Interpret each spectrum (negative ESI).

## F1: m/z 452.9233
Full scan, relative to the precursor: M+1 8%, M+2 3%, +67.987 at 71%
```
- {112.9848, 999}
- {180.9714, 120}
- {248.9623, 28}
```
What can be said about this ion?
Reads as salt cluster ion (C7H3O10F6Na4-). Confidence 0.93. tR 1.1 min. Energy setting: 30.

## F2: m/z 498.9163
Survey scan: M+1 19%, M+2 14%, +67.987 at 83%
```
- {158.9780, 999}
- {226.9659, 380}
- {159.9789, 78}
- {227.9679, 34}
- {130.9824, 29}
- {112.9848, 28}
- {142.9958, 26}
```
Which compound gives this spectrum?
Likely inorganic or metal-containing ion. Confidence 0.80. tR 1.1 min. Energy setting: 30.

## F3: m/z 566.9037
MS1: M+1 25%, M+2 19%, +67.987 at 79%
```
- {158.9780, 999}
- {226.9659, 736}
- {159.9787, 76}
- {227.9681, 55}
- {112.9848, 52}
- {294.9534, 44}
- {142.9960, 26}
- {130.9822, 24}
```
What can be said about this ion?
Likely inorganic or metal-containing ion. Confidence 0.80. tR 1.1 min. Energy setting: 30.

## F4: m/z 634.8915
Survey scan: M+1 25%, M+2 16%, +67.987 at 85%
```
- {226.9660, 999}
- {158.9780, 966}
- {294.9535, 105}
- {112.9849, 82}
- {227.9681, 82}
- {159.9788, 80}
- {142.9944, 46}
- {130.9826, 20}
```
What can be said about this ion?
Likely inorganic or metal-containing ion. Confidence 0.80. tR 1.1 min. Energy setting: 30.

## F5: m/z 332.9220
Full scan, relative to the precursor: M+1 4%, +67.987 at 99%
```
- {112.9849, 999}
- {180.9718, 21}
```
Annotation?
Reads as salt cluster ion (C5HO6F6NaK-). Confidence 0.96. tR 1.1 min. Energy setting: 30.

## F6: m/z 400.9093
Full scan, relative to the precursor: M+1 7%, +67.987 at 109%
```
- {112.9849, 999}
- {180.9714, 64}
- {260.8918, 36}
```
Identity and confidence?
Likely inorganic or metal-containing ion. Confidence 0.80. tR 1.1 min. Energy setting: 30.

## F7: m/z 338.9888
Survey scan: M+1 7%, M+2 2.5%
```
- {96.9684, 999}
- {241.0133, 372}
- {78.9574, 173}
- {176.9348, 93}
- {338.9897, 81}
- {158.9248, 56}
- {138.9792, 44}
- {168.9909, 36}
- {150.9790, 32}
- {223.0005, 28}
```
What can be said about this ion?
Best ion formula, uncertain: C6H13O12P2-. The call may need more than this one scan. Confidence 0.83. tR 1.1 min. Energy setting: 30.
Assigned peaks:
- 96.9684 = H2O4P-
- 138.9792 = C2H4O5P-
- 338.9897 = C6H13O12P2- precursor

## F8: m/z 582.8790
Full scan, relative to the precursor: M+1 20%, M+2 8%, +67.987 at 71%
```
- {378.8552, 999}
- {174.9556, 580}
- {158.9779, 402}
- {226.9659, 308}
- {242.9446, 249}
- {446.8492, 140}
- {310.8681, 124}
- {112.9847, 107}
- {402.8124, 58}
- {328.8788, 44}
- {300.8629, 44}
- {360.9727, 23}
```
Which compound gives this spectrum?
Likely inorganic or metal-containing ion. Confidence 0.80. tR 1.1 min. Energy setting: 30.

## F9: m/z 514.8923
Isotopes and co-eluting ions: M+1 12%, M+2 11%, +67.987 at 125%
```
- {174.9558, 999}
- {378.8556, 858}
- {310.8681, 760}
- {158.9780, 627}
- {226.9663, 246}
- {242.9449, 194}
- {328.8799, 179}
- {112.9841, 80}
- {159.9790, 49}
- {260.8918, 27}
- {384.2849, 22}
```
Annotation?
Likely inorganic or metal-containing ion. Confidence 0.80. tR 1.1 min. Energy setting: 30.

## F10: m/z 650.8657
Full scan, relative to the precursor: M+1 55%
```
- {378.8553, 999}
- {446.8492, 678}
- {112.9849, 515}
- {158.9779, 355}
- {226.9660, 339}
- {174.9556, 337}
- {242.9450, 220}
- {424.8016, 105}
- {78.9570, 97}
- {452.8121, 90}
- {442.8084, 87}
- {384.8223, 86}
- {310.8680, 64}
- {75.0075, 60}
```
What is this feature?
Likely inorganic or metal-containing ion. Confidence 0.80. tR 1.1 min. Energy setting: 30.

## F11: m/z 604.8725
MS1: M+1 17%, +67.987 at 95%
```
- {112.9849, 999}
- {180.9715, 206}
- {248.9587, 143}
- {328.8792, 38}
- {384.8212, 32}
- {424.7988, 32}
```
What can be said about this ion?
Likely inorganic or metal-containing ion. Confidence 0.80. tR 1.1 min. Energy setting: 30.

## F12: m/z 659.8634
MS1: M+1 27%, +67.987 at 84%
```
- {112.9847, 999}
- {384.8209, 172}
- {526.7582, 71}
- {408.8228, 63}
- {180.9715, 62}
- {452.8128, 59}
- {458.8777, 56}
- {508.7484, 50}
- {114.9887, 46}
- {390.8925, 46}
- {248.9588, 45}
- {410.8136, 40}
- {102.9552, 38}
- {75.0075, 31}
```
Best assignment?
Likely inorganic or metal-containing ion. Confidence 0.80. tR 1.1 min. Energy setting: 30.

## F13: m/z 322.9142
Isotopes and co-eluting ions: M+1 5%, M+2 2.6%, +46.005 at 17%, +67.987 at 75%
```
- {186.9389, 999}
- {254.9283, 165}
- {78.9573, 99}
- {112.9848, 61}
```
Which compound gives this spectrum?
Likely inorganic or metal-containing ion. Confidence 0.80. tR 1.1 min. Energy setting: 30.

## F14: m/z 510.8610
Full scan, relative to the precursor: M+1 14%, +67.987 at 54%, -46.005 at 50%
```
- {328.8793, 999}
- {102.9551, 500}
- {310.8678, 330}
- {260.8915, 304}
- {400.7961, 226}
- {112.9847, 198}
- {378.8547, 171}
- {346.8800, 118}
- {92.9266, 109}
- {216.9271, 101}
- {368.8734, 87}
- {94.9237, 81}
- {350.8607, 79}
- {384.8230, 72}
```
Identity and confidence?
Likely inorganic or metal-containing ion. Confidence 0.80. tR 1.1 min. Energy setting: 30.

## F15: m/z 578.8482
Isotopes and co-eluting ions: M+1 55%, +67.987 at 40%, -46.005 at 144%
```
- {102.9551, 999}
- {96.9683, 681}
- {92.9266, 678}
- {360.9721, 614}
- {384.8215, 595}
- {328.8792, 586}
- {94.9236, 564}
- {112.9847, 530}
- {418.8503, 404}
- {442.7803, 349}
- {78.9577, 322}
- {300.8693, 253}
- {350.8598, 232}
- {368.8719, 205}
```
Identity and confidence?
Likely inorganic or metal-containing ion. Confidence 0.80. tR 1.1 min. Energy setting: 30.

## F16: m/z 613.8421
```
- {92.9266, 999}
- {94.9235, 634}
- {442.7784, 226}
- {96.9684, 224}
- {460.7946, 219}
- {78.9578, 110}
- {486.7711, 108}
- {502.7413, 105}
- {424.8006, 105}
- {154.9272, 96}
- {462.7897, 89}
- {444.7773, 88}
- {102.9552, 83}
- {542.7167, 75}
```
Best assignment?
Likely inorganic or metal-containing ion. Confidence 0.65. tR 1.1 min. Energy setting: 30.

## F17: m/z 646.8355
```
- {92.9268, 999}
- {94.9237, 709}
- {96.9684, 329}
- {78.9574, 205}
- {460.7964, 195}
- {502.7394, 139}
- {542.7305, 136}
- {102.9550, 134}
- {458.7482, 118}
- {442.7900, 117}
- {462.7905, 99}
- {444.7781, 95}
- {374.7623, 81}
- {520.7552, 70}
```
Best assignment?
Likely inorganic or metal-containing ion. Confidence 0.80. The spectrum may be mixed. tR 1.1 min. Energy setting: 30.

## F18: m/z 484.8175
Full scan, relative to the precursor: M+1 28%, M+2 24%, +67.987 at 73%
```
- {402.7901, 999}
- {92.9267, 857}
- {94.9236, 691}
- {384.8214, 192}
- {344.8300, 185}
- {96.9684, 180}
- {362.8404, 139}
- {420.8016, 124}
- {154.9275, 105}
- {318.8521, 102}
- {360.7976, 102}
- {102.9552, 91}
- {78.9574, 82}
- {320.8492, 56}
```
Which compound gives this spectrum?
Likely inorganic or metal-containing ion. Confidence 0.80. tR 1.1 min. Energy setting: 30.

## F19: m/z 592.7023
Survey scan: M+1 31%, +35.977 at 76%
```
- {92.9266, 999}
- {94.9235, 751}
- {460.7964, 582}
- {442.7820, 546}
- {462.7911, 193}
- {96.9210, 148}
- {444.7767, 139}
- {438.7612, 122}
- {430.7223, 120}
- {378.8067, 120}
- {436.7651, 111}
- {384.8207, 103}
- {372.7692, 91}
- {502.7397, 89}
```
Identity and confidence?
Likely inorganic or metal-containing ion. Confidence 0.80. tR 1.1 min. Energy setting: 30.

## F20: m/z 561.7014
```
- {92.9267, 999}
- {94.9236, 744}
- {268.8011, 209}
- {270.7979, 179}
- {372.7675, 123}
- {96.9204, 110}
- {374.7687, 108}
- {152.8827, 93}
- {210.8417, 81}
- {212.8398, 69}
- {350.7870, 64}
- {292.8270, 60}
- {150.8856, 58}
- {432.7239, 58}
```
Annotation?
Likely inorganic or metal-containing ion. Confidence 0.80. tR 1.1 min. Energy setting: 30.

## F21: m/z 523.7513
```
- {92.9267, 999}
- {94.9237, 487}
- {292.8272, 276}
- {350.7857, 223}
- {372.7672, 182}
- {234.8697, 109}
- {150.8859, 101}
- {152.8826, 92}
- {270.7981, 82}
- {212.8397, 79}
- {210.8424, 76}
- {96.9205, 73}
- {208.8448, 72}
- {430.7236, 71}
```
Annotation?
Likely inorganic or metal-containing ion. Confidence 0.65. tR 1.1 min. Energy setting: 30.

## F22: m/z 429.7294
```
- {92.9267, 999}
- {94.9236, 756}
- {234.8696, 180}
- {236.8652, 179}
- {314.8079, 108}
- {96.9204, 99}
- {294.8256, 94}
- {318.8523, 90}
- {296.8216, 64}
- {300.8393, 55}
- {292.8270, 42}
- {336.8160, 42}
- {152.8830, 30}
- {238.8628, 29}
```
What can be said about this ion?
Likely inorganic or metal-containing ion. Confidence 0.80. tR 1.1 min. Energy setting: 30.

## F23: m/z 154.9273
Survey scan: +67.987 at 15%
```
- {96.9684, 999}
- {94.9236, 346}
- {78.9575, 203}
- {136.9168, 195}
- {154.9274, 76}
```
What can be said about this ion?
Likely inorganic or metal-containing ion. Confidence 0.80. tR 1.1 min. Energy setting: 30.

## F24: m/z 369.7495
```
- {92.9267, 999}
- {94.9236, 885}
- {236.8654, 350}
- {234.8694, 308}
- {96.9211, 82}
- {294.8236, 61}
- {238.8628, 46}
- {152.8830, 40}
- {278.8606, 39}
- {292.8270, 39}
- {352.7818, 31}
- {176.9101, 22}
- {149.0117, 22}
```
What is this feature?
Likely inorganic or metal-containing ion. Confidence 0.80. tR 1.1 min. Energy setting: 30.

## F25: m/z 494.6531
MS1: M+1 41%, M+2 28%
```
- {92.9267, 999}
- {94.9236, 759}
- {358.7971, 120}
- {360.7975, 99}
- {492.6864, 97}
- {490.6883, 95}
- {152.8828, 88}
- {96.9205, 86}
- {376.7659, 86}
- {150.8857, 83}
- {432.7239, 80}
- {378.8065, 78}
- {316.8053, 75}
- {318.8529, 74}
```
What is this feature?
Likely inorganic or metal-containing ion. Confidence 0.80. tR 1.1 min. Energy setting: 30.

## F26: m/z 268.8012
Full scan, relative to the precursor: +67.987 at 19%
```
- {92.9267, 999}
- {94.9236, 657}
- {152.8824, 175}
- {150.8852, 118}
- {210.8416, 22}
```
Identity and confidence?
Likely inorganic or metal-containing ion. Confidence 0.80. tR 1.2 min. Energy setting: 30.

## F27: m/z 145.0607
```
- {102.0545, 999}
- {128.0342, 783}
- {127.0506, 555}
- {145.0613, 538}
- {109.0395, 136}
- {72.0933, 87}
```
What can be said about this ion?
Losses from the precursor: NH3 to 128.0342, 2 H2O to 109.0395, HNCO to 102.0545. tR 1.2 min. Energy setting: 30.

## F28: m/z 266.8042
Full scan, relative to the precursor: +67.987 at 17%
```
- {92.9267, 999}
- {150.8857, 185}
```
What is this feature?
Reads as salt cluster ion (Cl5Na4-). Confidence 0.96. tR 1.2 min. Energy setting: 30.

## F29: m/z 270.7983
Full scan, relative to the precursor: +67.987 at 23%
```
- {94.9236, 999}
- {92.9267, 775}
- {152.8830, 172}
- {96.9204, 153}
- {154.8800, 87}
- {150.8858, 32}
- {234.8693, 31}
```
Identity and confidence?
Likely inorganic or metal-containing ion. Confidence 0.80. tR 1.2 min. Energy setting: 30.

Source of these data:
Organism: Homo sapiens
Acquired on: Agilent 6545 QTOF
Extract: 80% methanol
Material: breast cancer cells
Genotype: control (empty vector)
Strain: MDA-MB-231
Sample: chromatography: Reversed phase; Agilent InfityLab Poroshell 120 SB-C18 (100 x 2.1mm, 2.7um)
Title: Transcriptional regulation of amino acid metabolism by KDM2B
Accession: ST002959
